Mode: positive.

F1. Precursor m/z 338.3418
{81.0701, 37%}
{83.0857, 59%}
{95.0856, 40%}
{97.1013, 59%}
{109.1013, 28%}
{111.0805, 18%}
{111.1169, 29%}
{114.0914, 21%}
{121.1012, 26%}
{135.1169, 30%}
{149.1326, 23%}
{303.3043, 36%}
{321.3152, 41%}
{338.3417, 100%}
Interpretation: C22H44NO+; most likely C22H43NO as [M+H]+. No structure assigned. Likely class: Fatty Acyls. (p = 0.98). Elutes at 744 s.

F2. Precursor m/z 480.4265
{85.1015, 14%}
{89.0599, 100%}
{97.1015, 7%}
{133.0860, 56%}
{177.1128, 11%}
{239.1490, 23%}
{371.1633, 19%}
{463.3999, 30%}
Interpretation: Tentatively 2-[2-[2-[2-(2-hexadecoxyethoxy)ethoxy]ethoxy]ethoxy]ethanol, CCCCCCCCCCCCCCCCOCCOCCOCCOCCOCCO or a related isomer (C26H54O6, [M+NH4]+). Likely class: Organooxygen compounds. (p = 0.69). Elutes at 713 s.
Candidates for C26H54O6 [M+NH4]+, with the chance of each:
  2-[2-[2-[2-(2-hexadecoxyethoxy)ethoxy]ethoxy]ethoxy]ethanol, CCCCCCCCCCCCCCCCOCCOCCOCCOCCOCCO: 0.69
  none of these: 0.31

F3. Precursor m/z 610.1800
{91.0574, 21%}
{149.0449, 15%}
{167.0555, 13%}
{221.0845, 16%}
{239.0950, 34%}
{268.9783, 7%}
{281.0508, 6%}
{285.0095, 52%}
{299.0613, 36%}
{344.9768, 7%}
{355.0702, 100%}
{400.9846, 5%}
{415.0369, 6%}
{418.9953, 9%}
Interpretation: Reads as siloxane background ion. (p = 0.95). Elutes at 729 s.

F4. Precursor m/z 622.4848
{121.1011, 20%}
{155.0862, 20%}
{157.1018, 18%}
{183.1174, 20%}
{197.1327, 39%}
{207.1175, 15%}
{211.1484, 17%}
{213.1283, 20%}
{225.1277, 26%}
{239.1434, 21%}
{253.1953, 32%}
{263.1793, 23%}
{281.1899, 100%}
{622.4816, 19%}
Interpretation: Candidate ion formulas, none certain: C40H64NO4+ 0.50. If C40H64NO4+: assigned ions: 281.1899 C20H25O+, 263.1793 C20H23+, 253.1953 C19H25+, 239.1434 C17H19O+, 225.1277 C16H17O+, 197.1327 C15H17+. Elutes at 722 s.

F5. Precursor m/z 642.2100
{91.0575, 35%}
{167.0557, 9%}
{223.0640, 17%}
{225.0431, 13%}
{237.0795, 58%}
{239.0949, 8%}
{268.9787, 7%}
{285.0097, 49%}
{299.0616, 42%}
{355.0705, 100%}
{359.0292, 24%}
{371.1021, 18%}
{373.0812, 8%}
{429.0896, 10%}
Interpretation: Reads as siloxane background ion. (p = 0.95). Elutes at 742 s.

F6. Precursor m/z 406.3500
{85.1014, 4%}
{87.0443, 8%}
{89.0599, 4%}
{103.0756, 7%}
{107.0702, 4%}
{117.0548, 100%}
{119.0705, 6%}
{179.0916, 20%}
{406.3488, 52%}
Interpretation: Small ions: 117.0548 C5H9O3+, 103.0756 C5H11O2+, 87.0443 C4H7O2+. Elutes at 709 s.

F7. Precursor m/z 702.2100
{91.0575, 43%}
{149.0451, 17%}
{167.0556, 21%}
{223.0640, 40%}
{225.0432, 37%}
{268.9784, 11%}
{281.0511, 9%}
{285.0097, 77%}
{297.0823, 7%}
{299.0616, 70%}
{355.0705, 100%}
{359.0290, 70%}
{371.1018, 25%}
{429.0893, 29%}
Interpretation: Reads as siloxane background ion. (p = 0.95). Elutes at 719 s.

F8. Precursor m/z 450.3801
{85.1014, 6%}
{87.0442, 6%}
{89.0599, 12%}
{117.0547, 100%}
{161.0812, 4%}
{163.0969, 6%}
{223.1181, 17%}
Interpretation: Main product ions: 223.1181 C9H19O6+, 117.0547 C5H9O3+. [M+NH4]+ of C24H48O6; probably methyl 2-[2-[2-(2-pentadecoxyethoxy)ethoxy]ethoxy]acetate, CCCCCCCCCCCCCCCOCCOCCOCCOCC(=O)OC or a near isomer. Likely class: Carboxylic acids and derivatives. (p = 0.72). Elutes at 707 s.
Candidates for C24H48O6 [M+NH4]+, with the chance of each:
  methyl 2-[2-[2-(2-pentadecoxyethoxy)ethoxy]ethoxy]acetate, CCCCCCCCCCCCCCCOCCOCCOCCOCC(=O)OC: 0.72
  none of these: 0.28

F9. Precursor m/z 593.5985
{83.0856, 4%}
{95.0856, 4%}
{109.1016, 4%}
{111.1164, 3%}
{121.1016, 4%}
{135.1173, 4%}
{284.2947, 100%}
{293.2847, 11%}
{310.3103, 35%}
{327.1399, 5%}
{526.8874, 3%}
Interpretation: Main product ions: 310.3103 C20H40NO+, 293.2847 C20H37O+, 284.2947 C18H38NO+, 135.1173 C10H15+, 121.1016 C9H13+, 95.0856 C7H11+. C38H77N2O2+; most likely C38H76N2O2 as [M+H]+. No structure assigned. (p = 0.83). Elutes at 701 s.

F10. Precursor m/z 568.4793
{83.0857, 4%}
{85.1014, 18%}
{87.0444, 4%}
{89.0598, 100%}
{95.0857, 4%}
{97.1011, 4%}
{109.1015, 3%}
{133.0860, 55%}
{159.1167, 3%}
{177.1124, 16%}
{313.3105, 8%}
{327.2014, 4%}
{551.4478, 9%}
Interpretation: Tentatively CCCCCCCCCCCCCCCCOCCOCCOCCOCCOCCOCCOCCO or a related isomer (C30H62O8, [M+NH4]+). Likely class: Organooxygen compounds. (p = 0.69). Elutes at 711 s.
Candidates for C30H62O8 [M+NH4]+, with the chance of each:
  CCCCCCCCCCCCCCCCOCCOCCOCCOCCOCCOCCOCCO: 0.69
  none of these: 0.31

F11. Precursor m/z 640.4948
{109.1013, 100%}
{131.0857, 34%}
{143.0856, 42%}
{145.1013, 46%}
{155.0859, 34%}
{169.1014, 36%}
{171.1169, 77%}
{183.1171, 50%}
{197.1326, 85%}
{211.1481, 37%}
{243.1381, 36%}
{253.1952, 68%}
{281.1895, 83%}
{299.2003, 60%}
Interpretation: Candidate ion formulas, none certain: C40H66NO5+ 0.77. The first would be C40H62O5 as [M+NH4]+. If C40H66NO5+: main product ions: 281.1895 C20H25O+, 197.1326 C15H17+, 171.1169 C13H15+, 109.1013 C8H13+. Elutes at 716 s.

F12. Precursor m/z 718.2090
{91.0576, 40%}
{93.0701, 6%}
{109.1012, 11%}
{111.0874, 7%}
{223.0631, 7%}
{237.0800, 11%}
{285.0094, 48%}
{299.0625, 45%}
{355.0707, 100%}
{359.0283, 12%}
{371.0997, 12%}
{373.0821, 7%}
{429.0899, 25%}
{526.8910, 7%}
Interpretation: Reads as siloxane background ion. (p = 0.95). Elutes at 701 s.

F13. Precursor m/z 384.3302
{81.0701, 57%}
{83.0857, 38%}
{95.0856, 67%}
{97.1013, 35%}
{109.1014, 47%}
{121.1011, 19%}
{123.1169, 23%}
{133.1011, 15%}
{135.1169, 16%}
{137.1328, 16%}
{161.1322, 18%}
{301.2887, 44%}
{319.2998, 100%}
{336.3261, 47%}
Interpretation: C23H46NOS+; most likely C23H45NOS as [M+H]+. No structure assigned. (p = 0.85). Elutes at 714 s.

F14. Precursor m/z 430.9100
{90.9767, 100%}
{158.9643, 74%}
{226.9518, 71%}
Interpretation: Reads as inorganic or metal-containing ion. (p = 0.80). Elutes at 740 s.

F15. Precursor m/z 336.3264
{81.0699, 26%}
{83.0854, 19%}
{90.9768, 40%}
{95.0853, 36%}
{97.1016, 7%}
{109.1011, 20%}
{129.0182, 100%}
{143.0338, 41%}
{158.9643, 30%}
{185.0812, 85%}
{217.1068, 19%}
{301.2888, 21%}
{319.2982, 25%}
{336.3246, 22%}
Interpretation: Composition C22H42NO+; not identified further. A better scan would help confirm this. Elutes at 714 s.

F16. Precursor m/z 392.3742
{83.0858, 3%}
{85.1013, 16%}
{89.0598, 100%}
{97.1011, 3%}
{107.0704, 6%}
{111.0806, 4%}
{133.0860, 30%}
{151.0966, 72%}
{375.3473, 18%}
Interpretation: Fragments: 375.3473 C22H47O4+, 151.0966 C6H15O4+, 111.0806 C7H11O+, 107.0704 C4H11O3+, 85.1013 C6H13+. [M+NH4]+ of C22H46O4; probably 2-[2-(2-hexadecoxyethoxy)ethoxy]ethanol, CCCCCCCCCCCCCCCCOCCOCCOCCO or a near isomer. Likely class: Organooxygen compounds. (p = 0.71). Elutes at 714 s.
Candidates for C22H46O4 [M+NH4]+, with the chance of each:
  2-[2-(2-hexadecoxyethoxy)ethoxy]ethanol, CCCCCCCCCCCCCCCCOCCOCCOCCO: 0.71
  none of these: 0.29

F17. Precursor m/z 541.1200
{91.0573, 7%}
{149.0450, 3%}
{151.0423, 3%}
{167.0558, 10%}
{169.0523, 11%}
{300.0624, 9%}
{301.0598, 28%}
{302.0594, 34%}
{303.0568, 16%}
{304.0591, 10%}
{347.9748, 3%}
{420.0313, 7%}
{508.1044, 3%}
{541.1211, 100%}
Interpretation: Small ions: 149.0450 C5H9O5+. Elutes at 725 s.

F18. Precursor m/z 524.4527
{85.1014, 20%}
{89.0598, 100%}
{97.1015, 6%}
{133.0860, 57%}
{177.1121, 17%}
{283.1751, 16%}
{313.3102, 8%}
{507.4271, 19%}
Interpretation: Fragments: 507.4271 C28H59O7+, 283.1751 C12H27O7+, 85.1014 C6H13+. Tentatively CCCCCCCCCCCCCCCCOCCOCCOCCOCCOCCOCCO or a related isomer (C28H58O7, [M+NH4]+). Likely class: Organooxygen compounds. (p = 0.56). Elutes at 712 s.
Candidates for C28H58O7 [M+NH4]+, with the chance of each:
  CCCCCCCCCCCCCCCCOCCOCCOCCOCCOCCOCCO: 0.56
  none of these: 0.44

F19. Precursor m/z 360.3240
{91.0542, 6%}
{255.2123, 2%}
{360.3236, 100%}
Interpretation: A weak lead: FA 22:1 amide, C22H43NO, [M+Na]+. Another ion of the same compound would help confirm this. (p = 0.53). Elutes at 744 s.

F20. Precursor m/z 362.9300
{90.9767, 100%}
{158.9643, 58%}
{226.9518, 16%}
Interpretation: Likely salt cluster ion: C2H9O10SNa6+. (p = 0.97). Elutes at 733 s.

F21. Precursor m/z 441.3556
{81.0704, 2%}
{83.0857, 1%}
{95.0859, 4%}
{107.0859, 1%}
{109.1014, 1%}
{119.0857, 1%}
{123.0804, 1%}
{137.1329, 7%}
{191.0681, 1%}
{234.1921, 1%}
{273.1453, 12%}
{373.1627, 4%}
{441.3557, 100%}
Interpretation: Composition C24H50NaO5+; not identified further. Another ion of the same compound would help confirm this. Elutes at 713 s.

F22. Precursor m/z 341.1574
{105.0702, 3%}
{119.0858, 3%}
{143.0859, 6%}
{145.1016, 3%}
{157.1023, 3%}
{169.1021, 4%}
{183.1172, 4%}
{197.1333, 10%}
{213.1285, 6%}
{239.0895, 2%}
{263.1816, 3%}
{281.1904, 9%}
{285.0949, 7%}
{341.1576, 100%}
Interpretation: C15H26NaO7+; most likely C15H26O7 as [M+Na]+. No structure assigned. A better scan would help confirm this. (p = 0.91). Elutes at 732 s.

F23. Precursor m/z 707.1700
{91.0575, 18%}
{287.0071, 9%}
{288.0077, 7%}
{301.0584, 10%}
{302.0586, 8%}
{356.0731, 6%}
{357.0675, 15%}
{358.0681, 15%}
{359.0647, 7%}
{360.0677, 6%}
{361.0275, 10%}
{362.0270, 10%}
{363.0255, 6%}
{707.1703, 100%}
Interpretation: No annotation. Elutes at 719 s.

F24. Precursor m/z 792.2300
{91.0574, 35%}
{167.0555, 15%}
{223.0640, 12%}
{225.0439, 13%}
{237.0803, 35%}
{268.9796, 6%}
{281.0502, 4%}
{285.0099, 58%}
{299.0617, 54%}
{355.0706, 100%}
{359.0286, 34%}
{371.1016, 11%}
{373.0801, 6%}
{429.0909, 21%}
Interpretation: Reads as siloxane background ion. (p = 0.95). Elutes at 732 s.

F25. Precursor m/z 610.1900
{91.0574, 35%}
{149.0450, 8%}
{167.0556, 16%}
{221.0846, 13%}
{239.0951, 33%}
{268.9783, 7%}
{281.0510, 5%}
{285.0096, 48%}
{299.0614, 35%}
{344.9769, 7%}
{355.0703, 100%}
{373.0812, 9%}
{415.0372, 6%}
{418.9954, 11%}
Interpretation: Reads as siloxane background ion. (p = 0.95). Elutes at 735 s.

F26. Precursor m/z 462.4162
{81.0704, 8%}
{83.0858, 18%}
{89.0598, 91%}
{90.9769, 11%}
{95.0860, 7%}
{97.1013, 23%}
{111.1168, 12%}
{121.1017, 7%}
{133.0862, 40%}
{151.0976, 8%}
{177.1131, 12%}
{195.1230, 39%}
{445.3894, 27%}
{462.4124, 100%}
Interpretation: Precursor loses NH3 to 445.3894. Small ions: 133.0862 C6H13O3+, 97.1013 C7H13+, 89.0598 C4H9O2+. Possible markers: 133.0862 (polyethylene glycol unit), 89.0598 (polyethylene glycol unit). Elutes at 715 s.

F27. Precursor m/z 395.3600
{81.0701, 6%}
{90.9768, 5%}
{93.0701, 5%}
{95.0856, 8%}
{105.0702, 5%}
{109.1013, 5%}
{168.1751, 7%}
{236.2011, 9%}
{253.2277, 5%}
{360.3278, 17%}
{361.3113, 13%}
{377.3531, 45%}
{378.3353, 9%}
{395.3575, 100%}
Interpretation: Small ions: 168.1751 C11H22N+, 95.0856 C7H11+, 81.0701 C6H9+. Elutes at 745 s.

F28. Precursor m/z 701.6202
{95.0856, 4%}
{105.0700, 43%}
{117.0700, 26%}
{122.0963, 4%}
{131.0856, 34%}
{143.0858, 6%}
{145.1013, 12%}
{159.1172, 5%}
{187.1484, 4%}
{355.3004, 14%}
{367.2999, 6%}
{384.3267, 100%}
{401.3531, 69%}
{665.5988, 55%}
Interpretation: Tentatively CCCCCCC(O)CCCCCCCCCCC(=O)NCc1cccc(CNC(=O)CCCCCCCCCCC(O)CCCCCC)c1 or a related isomer (C44H80N2O4, [M+H]+). Likely class: Fatty Acyls. (p = 0.53). Elutes at 726 s.
Candidates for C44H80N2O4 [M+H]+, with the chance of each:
  CCCCCCC(O)CCCCCCCCCCC(=O)NCc1cccc(CNC(=O)CCCCCCCCCCC(O)CCCCCC)c1: 0.53
  none of these: 0.47

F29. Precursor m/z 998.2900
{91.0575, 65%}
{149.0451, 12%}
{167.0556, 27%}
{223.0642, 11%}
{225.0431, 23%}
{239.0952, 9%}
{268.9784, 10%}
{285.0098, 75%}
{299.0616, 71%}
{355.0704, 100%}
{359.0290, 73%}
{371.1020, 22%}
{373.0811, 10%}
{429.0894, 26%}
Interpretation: Reads as siloxane background ion. (p = 0.95). Elutes at 743 s.

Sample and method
Source given for the study: environmental samples
Acquired on: Q Exactive
This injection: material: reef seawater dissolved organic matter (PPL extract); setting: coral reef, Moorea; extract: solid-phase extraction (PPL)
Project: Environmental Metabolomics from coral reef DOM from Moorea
